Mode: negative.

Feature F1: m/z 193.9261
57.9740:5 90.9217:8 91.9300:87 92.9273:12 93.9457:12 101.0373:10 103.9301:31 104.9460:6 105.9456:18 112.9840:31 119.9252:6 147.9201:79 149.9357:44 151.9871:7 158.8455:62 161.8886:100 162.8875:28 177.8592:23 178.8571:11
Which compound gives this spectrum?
Reads as inorganic or metal-containing ion. (p = 0.80) The spectrum may be mixed. tR 1786 s. Collision energy 21.5.

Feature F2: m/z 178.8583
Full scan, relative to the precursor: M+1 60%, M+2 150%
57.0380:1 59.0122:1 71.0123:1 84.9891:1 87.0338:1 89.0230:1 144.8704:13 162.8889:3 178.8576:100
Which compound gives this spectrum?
Reads as inorganic or metal-containing ion. A better scan would help confirm this. (p = 0.78). tR 1786 s. Collision energy 21.5.

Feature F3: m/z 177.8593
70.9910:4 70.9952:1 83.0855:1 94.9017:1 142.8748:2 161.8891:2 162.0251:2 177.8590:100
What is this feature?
Reads as inorganic or metal-containing ion. A better scan would help confirm this. (p = 0.78). tR 1786 s. Collision energy 21.5.

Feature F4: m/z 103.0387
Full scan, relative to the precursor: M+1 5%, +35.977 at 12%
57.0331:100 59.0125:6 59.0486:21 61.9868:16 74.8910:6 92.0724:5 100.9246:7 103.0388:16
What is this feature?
Neutral losses: CO2 to 59.0486, CH2O2 to 57.0331. tR 1786 s. Collision energy 21.5.

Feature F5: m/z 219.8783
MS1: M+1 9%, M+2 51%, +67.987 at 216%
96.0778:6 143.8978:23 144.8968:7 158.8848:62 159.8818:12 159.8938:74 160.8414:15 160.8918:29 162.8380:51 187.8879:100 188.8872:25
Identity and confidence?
Reads as inorganic or metal-containing ion. (p = 0.80). tR 1786 s. Collision energy 21.5.

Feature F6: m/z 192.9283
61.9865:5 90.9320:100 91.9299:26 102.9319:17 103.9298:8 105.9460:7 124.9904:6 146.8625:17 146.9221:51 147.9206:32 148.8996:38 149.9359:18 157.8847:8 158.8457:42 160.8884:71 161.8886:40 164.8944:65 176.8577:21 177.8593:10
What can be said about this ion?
Reads as inorganic or metal-containing ion. (p = 0.80) The spectrum may be mixed. tR 1786 s. Collision energy 21.5.

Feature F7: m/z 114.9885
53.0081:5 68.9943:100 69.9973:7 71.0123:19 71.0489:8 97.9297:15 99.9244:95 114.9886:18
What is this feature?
Reads as inorganic or metal-containing ion. A better scan would help confirm this. (p = 0.78) The spectrum may be mixed. tR 1786 s. Collision energy 21.5.

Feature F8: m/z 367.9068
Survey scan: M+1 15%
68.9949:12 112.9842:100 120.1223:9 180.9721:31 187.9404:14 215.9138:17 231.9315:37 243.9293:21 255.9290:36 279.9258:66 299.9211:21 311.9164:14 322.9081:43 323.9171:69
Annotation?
Reads as inorganic or metal-containing ion. (p = 0.80). tR 1786 s. Collision energy 21.5.

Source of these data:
Source: Solanum lycopersicum
Instrument: Thermo Q Exactive Plus Orbitrap
Method: C30 reversed phase, negative mode
Material: roots
Treatment: control (no waterlogging)
Extract: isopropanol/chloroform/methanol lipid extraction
Strain: Moneymaker
Data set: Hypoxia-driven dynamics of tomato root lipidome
